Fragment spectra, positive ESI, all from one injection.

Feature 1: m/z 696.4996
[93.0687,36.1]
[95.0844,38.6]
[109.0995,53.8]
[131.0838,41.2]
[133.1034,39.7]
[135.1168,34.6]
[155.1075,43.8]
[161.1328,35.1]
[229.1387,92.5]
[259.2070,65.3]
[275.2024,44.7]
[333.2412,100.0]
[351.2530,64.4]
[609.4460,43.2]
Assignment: By mass alone: 95.0844 C7H11+. Eluted at 11.2 min.

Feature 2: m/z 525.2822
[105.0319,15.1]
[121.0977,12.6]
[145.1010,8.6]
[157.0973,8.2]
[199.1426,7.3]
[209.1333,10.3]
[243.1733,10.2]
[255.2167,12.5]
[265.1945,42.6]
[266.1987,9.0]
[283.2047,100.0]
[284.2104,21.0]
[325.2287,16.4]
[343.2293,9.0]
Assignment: Unassigned. Eluted at 11.2 min.

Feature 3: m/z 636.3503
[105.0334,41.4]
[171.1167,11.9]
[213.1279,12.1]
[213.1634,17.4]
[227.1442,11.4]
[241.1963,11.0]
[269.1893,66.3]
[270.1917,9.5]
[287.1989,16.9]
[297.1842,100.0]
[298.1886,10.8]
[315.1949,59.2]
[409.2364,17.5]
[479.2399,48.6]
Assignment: By mass alone: 171.1167 C13H15+. Eluted at 11.3 min.

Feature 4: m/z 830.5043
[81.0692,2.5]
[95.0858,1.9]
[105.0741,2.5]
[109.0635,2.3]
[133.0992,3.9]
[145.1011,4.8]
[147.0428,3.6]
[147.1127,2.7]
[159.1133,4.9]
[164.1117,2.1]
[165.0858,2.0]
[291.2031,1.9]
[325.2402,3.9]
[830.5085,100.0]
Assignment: By mass alone: 95.0858 C7H11+, 81.0692 C6H9+. Eluted at 11.4 min.

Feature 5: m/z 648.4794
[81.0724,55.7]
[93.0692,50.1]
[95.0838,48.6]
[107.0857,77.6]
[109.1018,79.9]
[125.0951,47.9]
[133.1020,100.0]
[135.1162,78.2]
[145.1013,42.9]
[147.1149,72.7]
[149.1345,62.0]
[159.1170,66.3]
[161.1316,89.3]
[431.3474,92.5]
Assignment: Tentative composition C38H66NO7+. Eluted at 11.4 min.

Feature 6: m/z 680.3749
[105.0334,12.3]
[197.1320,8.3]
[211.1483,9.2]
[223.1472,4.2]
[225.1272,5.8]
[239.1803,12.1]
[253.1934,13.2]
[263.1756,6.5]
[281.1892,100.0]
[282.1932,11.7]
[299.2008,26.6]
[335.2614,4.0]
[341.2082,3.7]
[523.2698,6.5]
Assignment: Tentative composition C40H50N5O5+. Estimated probability 0.53. Eluted at 11.4 min.
Annotated peaks: 105.0334: C7H5O+; 197.1320: C15H17+; 211.1483: C16H19+; 223.1472: C17H19+; 225.1272: C16H17O+; 253.1934: C19H25+; 263.1756: C15H23N2O2+; 281.1892: C20H25O+; 299.2008: C20H27O2+

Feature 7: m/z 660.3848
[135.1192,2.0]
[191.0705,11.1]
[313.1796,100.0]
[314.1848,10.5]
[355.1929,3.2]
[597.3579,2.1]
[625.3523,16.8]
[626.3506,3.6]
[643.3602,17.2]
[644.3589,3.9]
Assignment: Losses from the precursor: NH3 to 643.3602, H2O + NH3 to 625.3523. Eluted at 11.5 min.

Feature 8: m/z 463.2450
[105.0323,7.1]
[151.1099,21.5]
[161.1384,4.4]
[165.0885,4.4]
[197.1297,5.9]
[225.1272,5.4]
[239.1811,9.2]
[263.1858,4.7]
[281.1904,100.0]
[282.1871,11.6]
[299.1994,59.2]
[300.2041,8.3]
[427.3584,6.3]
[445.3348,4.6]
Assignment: Tentative composition C29H35O5+. Estimated probability 0.81. Eluted at 11.5 min.
Annotated peaks: 105.0323: C7H5O+; 225.1272: C16H17O+; 263.1858: C13H27O5+; 281.1904: C20H25O+; 299.1994: C20H27O2+

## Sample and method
Source given for the study: eudicotyledons
Instrument: Maxis II q-TOF
Preparation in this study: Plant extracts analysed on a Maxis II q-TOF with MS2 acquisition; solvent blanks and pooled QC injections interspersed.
Dataset: Various plant parts
Accession: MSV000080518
